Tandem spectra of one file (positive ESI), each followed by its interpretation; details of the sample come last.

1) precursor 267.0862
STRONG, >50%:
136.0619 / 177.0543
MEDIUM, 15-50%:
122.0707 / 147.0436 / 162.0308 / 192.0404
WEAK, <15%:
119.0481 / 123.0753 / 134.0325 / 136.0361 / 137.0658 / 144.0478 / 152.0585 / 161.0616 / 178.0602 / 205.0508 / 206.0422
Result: Ion formula C13H15O6+; adduct and structure open. A better scan would help confirm this. Some main peaks are unassigned, so the spectrum may be mixed. Observed at 0.5 min.

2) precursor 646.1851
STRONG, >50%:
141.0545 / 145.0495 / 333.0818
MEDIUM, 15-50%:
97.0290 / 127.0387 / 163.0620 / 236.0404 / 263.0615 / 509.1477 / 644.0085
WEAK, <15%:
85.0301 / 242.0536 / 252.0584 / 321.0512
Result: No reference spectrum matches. Ranked ion formulas (unconfirmed): C33H32N3O9S+ (score 0.11, explains 88%). By mass alone: 141.0545 C7H9O3+, 97.0290 C5H5O2+. Observed at 0.5 min.

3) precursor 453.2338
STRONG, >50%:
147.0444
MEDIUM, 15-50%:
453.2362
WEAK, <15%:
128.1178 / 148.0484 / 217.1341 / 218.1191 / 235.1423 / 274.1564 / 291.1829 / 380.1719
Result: Tentative composition C23H34NO8+. What was isolated is the M+1 isotope of that ion. Observed at 1.9 min.

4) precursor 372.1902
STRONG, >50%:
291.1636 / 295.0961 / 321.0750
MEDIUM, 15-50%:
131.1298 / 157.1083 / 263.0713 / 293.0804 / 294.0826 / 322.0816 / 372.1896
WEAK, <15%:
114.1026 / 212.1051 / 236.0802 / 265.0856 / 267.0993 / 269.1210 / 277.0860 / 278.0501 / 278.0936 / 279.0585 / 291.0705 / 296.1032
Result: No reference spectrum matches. No confident formula. By mass alone: 157.1083 C6H13N4O+, 131.1298 C5H15N4+, 114.1026 C5H12N3+. Observed at 2.8 min.

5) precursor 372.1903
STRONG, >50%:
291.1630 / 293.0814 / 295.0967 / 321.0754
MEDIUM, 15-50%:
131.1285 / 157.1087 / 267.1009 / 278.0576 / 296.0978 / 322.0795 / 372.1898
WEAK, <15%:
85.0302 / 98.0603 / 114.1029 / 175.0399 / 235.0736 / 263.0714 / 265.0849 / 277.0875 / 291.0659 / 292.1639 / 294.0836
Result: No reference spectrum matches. No confident formula. By mass alone: 131.1285 C5H15N4+, 98.0603 C5H8NO+. Observed at 2.9 min.

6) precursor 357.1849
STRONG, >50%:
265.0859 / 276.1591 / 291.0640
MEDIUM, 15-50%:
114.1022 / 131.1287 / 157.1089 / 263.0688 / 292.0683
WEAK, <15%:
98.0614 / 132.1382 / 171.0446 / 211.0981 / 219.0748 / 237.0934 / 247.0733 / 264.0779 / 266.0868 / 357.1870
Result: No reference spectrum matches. No confident formula. By mass alone: 131.1287 C5H15N4+, 114.1022 C5H12N3+. Observed at 3.0 min.

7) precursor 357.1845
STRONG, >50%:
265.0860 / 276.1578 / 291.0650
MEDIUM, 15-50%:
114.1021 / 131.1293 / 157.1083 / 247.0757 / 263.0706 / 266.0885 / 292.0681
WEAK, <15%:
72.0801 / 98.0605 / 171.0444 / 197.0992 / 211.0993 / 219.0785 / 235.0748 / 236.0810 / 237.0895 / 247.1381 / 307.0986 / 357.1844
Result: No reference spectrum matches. No confident formula. By mass alone: 157.1083 C6H13N4O+, 131.1293 C5H15N4+, 114.1021 C5H12N3+, 98.0605 C5H8NO+. Observed at 3.0 min.

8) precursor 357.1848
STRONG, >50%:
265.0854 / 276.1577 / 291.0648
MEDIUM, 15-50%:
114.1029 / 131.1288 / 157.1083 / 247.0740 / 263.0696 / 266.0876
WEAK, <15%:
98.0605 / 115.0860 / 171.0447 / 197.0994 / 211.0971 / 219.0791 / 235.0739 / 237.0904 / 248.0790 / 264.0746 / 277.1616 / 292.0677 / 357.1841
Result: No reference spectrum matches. No confident formula. By mass alone: 157.1083 C6H13N4O+, 131.1288 C5H15N4+, 98.0605 C5H8NO+. Observed at 3.0 min.

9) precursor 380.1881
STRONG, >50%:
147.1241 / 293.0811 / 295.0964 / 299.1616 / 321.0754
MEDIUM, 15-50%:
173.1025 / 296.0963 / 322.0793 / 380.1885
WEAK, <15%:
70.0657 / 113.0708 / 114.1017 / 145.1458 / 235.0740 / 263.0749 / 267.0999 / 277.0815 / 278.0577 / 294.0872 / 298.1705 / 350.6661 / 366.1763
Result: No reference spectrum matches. No confident formula. By mass alone: 173.1025 C6H13N4O2+, 147.1241 C5H15N4O+, 113.0708 C5H9N2O+, 70.0657 C4H8N+. Observed at 3.1 min.

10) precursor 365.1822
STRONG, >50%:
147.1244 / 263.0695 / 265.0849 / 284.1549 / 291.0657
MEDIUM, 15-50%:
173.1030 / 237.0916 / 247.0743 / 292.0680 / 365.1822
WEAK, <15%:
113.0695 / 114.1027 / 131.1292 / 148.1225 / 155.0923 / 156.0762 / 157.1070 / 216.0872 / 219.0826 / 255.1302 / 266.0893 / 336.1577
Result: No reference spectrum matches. No confident formula. By mass alone: 173.1030 C6H13N4O2+, 156.0762 C6H10N3O2+, 155.0923 C6H11N4O+, 147.1244 C5H15N4O+, 131.1292 C5H15N4+. Observed at 3.1 min.

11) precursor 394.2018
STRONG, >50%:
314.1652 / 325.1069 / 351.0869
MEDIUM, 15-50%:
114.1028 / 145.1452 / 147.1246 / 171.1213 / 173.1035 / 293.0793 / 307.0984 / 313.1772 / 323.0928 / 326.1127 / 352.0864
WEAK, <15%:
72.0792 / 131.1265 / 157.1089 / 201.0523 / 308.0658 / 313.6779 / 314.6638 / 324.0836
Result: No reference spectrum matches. No confident formula. By mass alone: 147.1246 C5H15N4O+, 145.1452 C6H17N4+. Observed at 3.1 min.

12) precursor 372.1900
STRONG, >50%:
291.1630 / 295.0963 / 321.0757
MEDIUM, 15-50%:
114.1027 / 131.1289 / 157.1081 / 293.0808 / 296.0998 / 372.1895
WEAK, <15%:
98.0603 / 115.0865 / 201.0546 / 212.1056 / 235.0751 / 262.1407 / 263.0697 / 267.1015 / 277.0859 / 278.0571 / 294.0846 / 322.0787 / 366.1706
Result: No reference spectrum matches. No confident formula. By mass alone: 157.1081 C6H13N4O+, 131.1289 C5H15N4+, 115.0865 C5H11N2O+, 114.1027 C5H12N3+, 98.0603 C5H8NO+. Observed at 3.2 min.

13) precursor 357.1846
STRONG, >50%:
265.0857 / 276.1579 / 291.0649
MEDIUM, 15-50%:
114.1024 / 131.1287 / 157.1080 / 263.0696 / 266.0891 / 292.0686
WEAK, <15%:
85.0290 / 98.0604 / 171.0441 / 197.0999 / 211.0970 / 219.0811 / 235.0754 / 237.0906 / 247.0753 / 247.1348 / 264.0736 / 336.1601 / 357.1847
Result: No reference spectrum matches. No confident formula. By mass alone: 157.1080 C6H13N4O+, 131.1287 C5H15N4+, 114.1024 C5H12N3+, 98.0604 C5H8NO+. Observed at 3.2 min.

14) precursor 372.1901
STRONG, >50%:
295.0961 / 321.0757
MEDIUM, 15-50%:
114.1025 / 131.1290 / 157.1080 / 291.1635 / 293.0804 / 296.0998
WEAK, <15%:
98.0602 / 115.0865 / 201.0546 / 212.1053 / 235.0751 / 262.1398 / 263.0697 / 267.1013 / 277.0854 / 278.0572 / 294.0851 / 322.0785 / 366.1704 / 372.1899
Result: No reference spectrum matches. No confident formula. By mass alone: 157.1080 C6H13N4O+, 131.1290 C5H15N4+, 114.1025 C5H12N3+, 98.0602 C5H8NO+. Observed at 3.2 min.

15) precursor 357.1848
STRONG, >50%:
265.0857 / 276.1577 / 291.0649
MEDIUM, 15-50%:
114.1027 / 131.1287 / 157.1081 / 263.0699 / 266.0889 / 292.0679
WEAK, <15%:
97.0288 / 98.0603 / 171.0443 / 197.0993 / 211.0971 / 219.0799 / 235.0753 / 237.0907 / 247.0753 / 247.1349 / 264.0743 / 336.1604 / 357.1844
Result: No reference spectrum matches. No confident formula. By mass alone: 157.1081 C6H13N4O+, 131.1287 C5H15N4+, 114.1027 C5H12N3+, 98.0603 C5H8NO+. Observed at 3.2 min.

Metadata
Source given for the study: food metagenome
Acquired on: maXis
Study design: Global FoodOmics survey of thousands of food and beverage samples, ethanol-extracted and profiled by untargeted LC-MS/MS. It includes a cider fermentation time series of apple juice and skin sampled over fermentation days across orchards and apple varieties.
Extract: ethanol-water
Material: food
Method: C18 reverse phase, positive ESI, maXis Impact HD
Data set: GFOP - Food - Plate1-26;28
Tags: Food, Global FoodOmics, GFOP, Beverage
